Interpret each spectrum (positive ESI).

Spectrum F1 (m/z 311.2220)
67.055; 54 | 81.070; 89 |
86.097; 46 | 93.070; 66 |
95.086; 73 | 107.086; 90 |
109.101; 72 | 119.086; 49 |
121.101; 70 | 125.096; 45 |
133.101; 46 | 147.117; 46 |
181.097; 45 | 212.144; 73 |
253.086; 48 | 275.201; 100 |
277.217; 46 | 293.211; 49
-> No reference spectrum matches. No formula scored well. Mass differences fit H2O to 293.211, 2 H2O to 275.201. Fragments with one fitting formula: 147.117 C11H15+, 125.096 C8H13O+, 119.086 C9H11+, 109.101 C8H13+, 107.086 C8H11+, 95.086 C7H11+, 93.070 C7H9+, 86.097 C5H12N+, 81.070 C6H9+, 67.055 C5H7+. Commonly read as 86.097 (leucine or isoleucine immonium), though other structures fit. Elutes at 202 s.

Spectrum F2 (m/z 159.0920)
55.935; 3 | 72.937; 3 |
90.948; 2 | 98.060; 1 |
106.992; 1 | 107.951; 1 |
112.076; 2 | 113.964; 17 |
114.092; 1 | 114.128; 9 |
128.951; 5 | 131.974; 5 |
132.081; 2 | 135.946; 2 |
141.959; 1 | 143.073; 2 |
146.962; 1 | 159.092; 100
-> Ion formula probably C10H11N2+. Elutes at 119 s.

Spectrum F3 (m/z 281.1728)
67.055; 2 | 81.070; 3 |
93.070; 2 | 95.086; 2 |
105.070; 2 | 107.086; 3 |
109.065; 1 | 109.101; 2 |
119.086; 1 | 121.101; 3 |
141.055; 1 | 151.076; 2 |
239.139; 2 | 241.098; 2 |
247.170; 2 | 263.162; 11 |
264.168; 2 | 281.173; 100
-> Ion formula probably C14H26NaO4+. (p = 0.55). Elutes at 190 s.
Peak formulas, by exact mass: 67.055 C5H7+; 81.070 C6H9+; 93.070 C7H9+; 95.086 C7H11+; 105.070 C8H9+; 107.086 C8H11+; 109.065 C7H9O+; 109.101 C8H13+; 119.086 C9H11+; 141.055 C7H9O3+; 151.076 C9H11O2+; 263.162 C14H24NaO3+ (H2O lost); 281.173 precursor

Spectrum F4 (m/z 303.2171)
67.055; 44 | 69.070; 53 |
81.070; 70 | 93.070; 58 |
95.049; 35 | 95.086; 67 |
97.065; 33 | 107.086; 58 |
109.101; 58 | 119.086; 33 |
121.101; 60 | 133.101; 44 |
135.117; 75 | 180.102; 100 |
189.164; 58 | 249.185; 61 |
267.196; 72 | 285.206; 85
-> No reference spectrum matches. No formula scored well. Mass differences fit H2O to 285.206, 2 H2O to 267.196, 3 H2O to 249.185. Fragments with one fitting formula: 109.101 C8H13+, 97.065 C6H9O+, 95.086 C7H11+, 95.049 C6H7O+, 93.070 C7H9+, 81.070 C6H9+, 69.070 C5H9+, 67.055 C5H7+. Elutes at 201 s.

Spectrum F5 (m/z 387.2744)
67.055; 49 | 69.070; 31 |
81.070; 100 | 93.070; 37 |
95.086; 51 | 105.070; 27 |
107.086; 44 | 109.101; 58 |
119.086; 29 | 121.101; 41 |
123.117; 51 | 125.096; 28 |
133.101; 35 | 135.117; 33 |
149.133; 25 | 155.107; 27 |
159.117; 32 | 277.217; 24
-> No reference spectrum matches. No formula scored well. Fragments with one fitting formula: 159.117 C12H15+, 155.107 C9H15O2+, 149.133 C11H17+, 125.096 C8H13O+, 123.117 C9H15+, 119.086 C9H11+, 109.101 C8H13+, 107.086 C8H11+, 105.070 C8H9+, 95.086 C7H11+, 93.070 C7H9+, 81.070 C6H9+, 69.070 C5H9+, 67.055 C5H7+. Elutes at 219 s.

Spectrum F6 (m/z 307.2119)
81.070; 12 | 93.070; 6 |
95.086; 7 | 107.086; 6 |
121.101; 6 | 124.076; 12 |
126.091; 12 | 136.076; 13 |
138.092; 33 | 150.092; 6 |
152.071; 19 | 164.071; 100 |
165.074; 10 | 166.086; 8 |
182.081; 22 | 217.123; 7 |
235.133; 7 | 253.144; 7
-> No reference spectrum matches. No formula scored well. Fragments with one fitting formula: 152.071 C8H10NO2+, 150.092 C9H12NO+, 138.092 C8H12NO+, 136.076 C8H10NO+, 126.091 C7H12NO+, 124.076 C7H10NO+, 107.086 C8H11+, 95.086 C7H11+, 93.070 C7H9+, 81.070 C6H9+. Elutes at 163 s.

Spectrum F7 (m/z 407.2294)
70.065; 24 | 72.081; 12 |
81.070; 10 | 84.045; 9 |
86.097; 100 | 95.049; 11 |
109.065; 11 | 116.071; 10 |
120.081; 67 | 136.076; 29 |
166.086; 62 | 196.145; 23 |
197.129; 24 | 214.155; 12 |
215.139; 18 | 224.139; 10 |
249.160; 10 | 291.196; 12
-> Tentatively Gln-Leu-Phe, CC(C)CC(NC(=O)C(N)CCC(N)=O)C(=O)NC(Cc1ccccc1)C(=O)O or a related isomer (C20H30N4O5, [M+H]+). Class: Polypeptides. (p = 0.52). Elutes at 159 s.
Peak formulas, by exact mass: 70.065 C4H8N+; 72.081 C4H10N+; 81.070 C6H9+; 84.045 C4H6NO+; 86.097 C5H12N+; 95.049 C6H7O+; 109.065 C7H9O+; 116.071 C5H10NO2+; 120.081 C8H10N+; 136.076 C8H10NO+; 166.086 C9H12NO2+; 196.145 C10H18N3O+; 197.129 C10H17N2O2+; 214.155 C10H20N3O2+; 215.139 C10H19N2O3+; 224.139 C11H18N3O2+; 249.160 C14H21N2O2+; 291.196 C18H27O3+

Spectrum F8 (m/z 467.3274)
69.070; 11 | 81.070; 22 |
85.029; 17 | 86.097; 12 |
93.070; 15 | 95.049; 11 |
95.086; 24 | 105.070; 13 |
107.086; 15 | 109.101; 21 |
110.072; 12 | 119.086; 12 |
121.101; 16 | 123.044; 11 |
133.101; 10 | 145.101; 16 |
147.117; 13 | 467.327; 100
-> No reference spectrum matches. Candidate ion formulas, none certain: C29H43N2O3+ 0.83. If right, neutral C29H42N2O3, [M+H]+. If C29H43N2O3+: peaks explained: 147.117 C11H15+, 145.101 C11H13+, 123.044 C7H7O2+, 119.086 C9H11+, 109.101 C8H13+, 107.086 C8H11+, 105.070 C8H9+, 95.086 C7H11+, 95.049 C6H7O+, 93.070 C7H9+, 86.097 C5H12N+, 85.029 C4H5O2+, 81.070 C6H9+, 69.070 C5H9+. Elutes at 225 s.

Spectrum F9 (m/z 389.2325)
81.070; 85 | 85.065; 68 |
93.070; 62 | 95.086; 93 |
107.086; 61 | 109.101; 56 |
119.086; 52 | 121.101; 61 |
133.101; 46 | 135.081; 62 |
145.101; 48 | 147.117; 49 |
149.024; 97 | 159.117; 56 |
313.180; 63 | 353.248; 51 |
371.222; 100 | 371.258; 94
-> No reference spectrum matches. No formula scored well. Mass differences fit H2O to 371.222. Fragments with one fitting formula: 159.117 C12H15+, 147.117 C11H15+, 145.101 C11H13+, 135.081 C9H11O+, 119.086 C9H11+, 109.101 C8H13+, 107.086 C8H11+, 95.086 C7H11+, 93.070 C7H9+, 85.065 C5H9O+, 81.070 C6H9+. Elutes at 215 s.

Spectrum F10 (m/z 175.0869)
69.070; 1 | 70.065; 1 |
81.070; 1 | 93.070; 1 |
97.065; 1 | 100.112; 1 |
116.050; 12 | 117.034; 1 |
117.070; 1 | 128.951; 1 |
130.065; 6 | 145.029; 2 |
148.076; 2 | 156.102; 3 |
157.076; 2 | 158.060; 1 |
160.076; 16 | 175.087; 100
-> Ion C10H11N2O+, likely [M+H]+ of C10H10N2O; structure open. Elutes at 125 s.

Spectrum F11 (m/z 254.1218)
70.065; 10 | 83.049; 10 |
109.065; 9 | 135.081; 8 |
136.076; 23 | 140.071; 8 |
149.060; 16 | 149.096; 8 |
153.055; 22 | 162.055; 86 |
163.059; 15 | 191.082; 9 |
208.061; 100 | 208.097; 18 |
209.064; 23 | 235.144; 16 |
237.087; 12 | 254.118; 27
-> Ion C12H17N2O4+, likely [M+NH4]+ of C12H13NO4; structure open. What was isolated is the M+1 isotope of that ion. (p = 0.83). Elutes at 110 s.

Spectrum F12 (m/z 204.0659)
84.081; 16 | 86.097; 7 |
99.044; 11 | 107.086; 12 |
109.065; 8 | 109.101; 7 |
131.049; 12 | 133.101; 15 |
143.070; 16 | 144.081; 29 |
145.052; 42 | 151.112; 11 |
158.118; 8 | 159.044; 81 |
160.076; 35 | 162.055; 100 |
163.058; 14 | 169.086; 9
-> Ion C11H10NO3+, likely [M+H]+ of C11H9NO3; structure open. (p = 0.78). Elutes at 134 s.
Peak formulas, by exact mass: 99.044 C5H7O2+; 131.049 C9H7O+ (C2H3NO2 lost); 145.052 C9H7NO+•; 159.044 C10H7O2+ (CH3NO lost); 160.076 C10H10NO+ (CO2 lost); 162.055 C9H8NO2+ (C2H2O lost)

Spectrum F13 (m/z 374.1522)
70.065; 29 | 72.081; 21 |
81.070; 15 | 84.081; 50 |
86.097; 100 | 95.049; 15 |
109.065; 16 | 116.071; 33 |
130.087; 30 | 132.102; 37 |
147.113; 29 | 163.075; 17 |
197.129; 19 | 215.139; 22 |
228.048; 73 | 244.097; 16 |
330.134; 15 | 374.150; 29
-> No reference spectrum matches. No formula scored well. Fragments with one fitting formula: 147.113 C6H15N2O2+, 132.102 C6H14NO2+, 130.087 C6H12NO2+, 116.071 C5H10NO2+, 109.065 C7H9O+, 95.049 C6H7O+, 86.097 C5H12N+, 84.081 C5H10N+, 81.070 C6H9+, 72.081 C4H10N+, 70.065 C4H8N+. Commonly read as 86.097 (leucine or isoleucine immonium), 84.081 (lysine or pipecolate immonium), 70.065 (proline immonium), though other structures fit. Elutes at 142 s.

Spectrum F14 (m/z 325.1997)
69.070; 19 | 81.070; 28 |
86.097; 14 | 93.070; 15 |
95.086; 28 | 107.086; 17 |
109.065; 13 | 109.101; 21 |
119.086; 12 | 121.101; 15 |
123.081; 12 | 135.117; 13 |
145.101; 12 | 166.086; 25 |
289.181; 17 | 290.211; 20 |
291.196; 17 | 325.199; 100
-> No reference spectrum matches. No formula scored well. Fragments with one fitting formula: 145.101 C11H13+, 123.081 C8H11O+, 119.086 C9H11+, 109.101 C8H13+, 109.065 C7H9O+, 107.086 C8H11+, 95.086 C7H11+, 93.070 C7H9+, 86.097 C5H12N+, 81.070 C6H9+, 69.070 C5H9+. Commonly read as 86.097 (leucine or isoleucine immonium), though other structures fit. Elutes at 201 s.

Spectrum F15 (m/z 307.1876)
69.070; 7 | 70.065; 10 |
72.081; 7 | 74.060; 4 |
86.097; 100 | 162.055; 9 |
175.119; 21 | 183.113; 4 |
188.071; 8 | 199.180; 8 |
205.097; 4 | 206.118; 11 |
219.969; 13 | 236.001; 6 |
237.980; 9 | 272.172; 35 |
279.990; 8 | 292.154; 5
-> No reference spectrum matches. No formula scored well. Fragments with one fitting formula: 86.097 C5H12N+, 72.081 C4H10N+, 70.065 C4H8N+, 69.070 C5H9+. Commonly read as 86.097 (leucine or isoleucine immonium), though other structures fit. Elutes at 112 s.

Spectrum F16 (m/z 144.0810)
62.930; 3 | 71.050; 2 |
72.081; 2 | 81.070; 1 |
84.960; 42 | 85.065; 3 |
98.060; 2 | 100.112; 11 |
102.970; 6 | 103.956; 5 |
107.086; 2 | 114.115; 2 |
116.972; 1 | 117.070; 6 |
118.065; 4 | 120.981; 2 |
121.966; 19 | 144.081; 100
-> Ion formula probably C10H10N+. The call may need more than this one scan. Elutes at 179 s.

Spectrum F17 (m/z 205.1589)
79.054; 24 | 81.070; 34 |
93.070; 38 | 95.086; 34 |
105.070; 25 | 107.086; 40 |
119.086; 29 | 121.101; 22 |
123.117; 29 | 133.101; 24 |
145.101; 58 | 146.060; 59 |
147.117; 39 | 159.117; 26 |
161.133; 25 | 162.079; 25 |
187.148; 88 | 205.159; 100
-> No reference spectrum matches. No formula scored well. Mass differences fit H2O to 187.148, C2H6O to 159.117. Fragments with one fitting formula: 161.133 C12H17+, 159.117 C12H15+, 147.117 C11H15+, 145.101 C11H13+, 123.117 C9H15+, 119.086 C9H11+, 107.086 C8H11+, 105.070 C8H9+, 95.086 C7H11+, 93.070 C7H9+, 81.070 C6H9+, 79.054 C6H7+. Elutes at 192 s.

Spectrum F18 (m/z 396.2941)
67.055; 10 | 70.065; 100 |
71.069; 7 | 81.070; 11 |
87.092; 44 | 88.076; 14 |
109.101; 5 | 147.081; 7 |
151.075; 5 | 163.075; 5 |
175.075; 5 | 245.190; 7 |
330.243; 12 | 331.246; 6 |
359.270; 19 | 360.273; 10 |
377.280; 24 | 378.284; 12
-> Ion formula probably C22H39N2O4+. What was isolated is the M+1 isotope of that ion. (p = 0.81). Elutes at 222 s.

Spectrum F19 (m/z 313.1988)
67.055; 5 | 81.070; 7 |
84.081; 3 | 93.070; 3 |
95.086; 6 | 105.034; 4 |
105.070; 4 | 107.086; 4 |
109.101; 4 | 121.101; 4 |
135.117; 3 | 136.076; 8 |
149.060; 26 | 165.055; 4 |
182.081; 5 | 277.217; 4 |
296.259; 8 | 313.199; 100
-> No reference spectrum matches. No formula scored well. Fragments with one fitting formula: 136.076 C8H10NO+, 109.101 C8H13+, 107.086 C8H11+, 105.070 C8H9+, 95.086 C7H11+, 93.070 C7H9+, 84.081 C5H10N+, 81.070 C6H9+, 67.055 C5H7+. Commonly read as 136.076 (tyrosine immonium), though other structures fit. Elutes at 198 s.

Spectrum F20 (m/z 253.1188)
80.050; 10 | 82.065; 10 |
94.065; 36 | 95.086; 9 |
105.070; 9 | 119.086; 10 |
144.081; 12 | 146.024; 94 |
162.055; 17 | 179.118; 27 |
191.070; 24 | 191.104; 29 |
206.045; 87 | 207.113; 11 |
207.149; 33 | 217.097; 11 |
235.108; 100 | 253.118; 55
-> Ion C12H17N2O4+, likely [M+H]+ of C12H16N2O4; structure open. (p = 0.74). Elutes at 155 s.
Peak formulas, by exact mass: 80.050 C5H6N+; 82.065 C5H8N+; 94.065 C6H8N+; 95.086 C7H11+; 105.070 C8H9+; 119.086 C9H11+; 144.081 C10H10N+; 162.055 C9H8NO2+ (C3H9NO2 lost); 179.118 C10H15N2O+ (C2H2O3 lost); 191.070 C11H11O3+ (CH6N2O lost); 207.113 C11H15N2O2+ (CH2O2 lost); 217.097 C12H13N2O2+ (2 H2O lost); 235.108 C12H15N2O3+ (H2O lost); 253.118 precursor
Possible structures for C12H16N2O4 [M+H]+ (probability): CN1C(=O)NC(=O)C(C)(C2=CC(O)CCC2)C1=O: 0.15; 3-Hydroxyhexobarbital, CN1C(=O)N(O)C(=O)C(C)(C2=CCCCC2)C1=O: 0.08; 3-ethyl-2,5-pyrazinedipropanoic acid, CCc1nc(CCC(=O)O)cnc1CCC(=O)O: 0.06; something else: 0.71

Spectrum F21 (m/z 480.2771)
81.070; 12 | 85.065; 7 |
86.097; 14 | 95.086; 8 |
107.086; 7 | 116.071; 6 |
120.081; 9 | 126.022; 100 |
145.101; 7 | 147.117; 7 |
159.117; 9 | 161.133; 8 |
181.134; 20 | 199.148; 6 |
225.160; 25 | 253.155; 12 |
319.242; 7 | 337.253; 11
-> Ion formula C26H42NO5S+; adduct and structure open. Class: Steroids and steroid derivatives. This scan alone may not settle the call. (p = 0.96). Elutes at 193 s.
Peak formulas, by exact mass: 81.070 C6H9+; 85.065 C5H9O+; 86.097 C5H12N+; 95.086 C7H11+; 107.086 C8H11+; 116.071 C5H10NO2+; 120.081 C8H10N+; 126.022 C2H8NO3S+; 145.101 C11H13+; 147.117 C11H15+; 159.117 C12H15+; 161.133 C12H17+; 199.148 C15H19+; 319.242 C24H31+; 337.253 C24H33O+

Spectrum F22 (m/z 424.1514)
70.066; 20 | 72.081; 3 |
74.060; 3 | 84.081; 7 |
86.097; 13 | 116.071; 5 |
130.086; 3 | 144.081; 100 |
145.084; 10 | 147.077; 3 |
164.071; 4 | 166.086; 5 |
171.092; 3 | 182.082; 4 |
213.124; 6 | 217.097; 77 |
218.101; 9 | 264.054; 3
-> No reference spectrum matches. Candidate ion formulas, none certain: C22H22N3O6+ 0.12. Fragments with one fitting formula: 144.081 C10H10N+, 86.097 C5H12N+, 84.081 C5H10N+, 70.066 C4H8N+. Commonly read as 70.066 (proline immonium), though other structures fit. Elutes at 110 s.

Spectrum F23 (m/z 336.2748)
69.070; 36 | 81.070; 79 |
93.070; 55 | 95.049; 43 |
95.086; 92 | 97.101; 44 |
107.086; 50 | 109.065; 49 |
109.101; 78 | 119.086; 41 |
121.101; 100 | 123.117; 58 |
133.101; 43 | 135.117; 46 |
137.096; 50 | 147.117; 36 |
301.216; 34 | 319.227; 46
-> Ion formula probably C17H38NO5+. The call may need more than this one scan. (p = 0.62). Elutes at 198 s.
Peak formulas, by exact mass: 69.070 C5H9+; 81.070 C6H9+; 93.070 C7H9+; 95.049 C6H7O+; 95.086 C7H11+; 97.101 C7H13+; 107.086 C8H11+; 109.065 C7H9O+; 109.101 C8H13+; 119.086 C9H11+; 123.117 C9H15+; 137.096 C9H13O+; 147.117 C11H15+
Possible structures for C17H34O5 [M+NH4]+ (probability): CCCCCCCCCCOCCOCCOCCOC=O (in silico): 0.11; something else: 0.89

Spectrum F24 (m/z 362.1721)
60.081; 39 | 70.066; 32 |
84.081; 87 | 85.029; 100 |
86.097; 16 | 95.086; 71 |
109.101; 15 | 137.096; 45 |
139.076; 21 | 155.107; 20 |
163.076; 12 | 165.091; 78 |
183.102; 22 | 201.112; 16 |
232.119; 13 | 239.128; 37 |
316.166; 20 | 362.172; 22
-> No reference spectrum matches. Candidate ion formulas, none certain: C18H24N3O5+ 0.53. If right, neutral C18H23N3O5, [M+H]+. If C18H24N3O5+: fragment formulas: 316.166 C17H22N3O3+, 239.128 C13H19O4+, 232.119 C10H18NO5+, 201.112 C10H17O4+, 183.102 C10H15O3+, 165.091 C10H13O2+, 163.076 C10H11O2+, 155.107 C9H15O2+, 139.076 C8H11O2+, 137.096 C9H13O+, 109.101 C8H13+, 95.086 C7H11+, 86.097 C5H12N+, 85.029 C4H5O2+, 84.081 C5H10N+, 70.066 C4H8N+, 60.081 C3H10N+. Mass differences fit CH2O2 to 316.166. Elutes at 126 s.

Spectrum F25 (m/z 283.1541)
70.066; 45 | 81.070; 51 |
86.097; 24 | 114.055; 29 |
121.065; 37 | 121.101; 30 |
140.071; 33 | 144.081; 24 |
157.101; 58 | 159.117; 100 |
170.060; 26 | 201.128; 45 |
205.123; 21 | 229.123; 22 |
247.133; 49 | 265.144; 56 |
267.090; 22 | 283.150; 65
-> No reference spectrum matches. No formula scored well. Mass differences fit H2O to 265.144, 2 H2O to 247.133, 3 H2O to 229.123. Fragments with one fitting formula: 159.117 C12H15+, 144.081 C10H10N+, 121.065 C8H9O+, 86.097 C5H12N+, 81.070 C6H9+, 70.066 C4H8N+. Commonly read as 86.097 (leucine or isoleucine immonium), 70.066 (proline immonium), though other structures fit. Elutes at 142 s.

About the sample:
Sample origin: Mus musculus
Instrument: Q Exactive
Material: feces
Method: C18 positive mode DDA Q Exactive
Dataset: Maternal Infant Mouse Antibiotics
Keywords: antibiotics, milk
MassIVE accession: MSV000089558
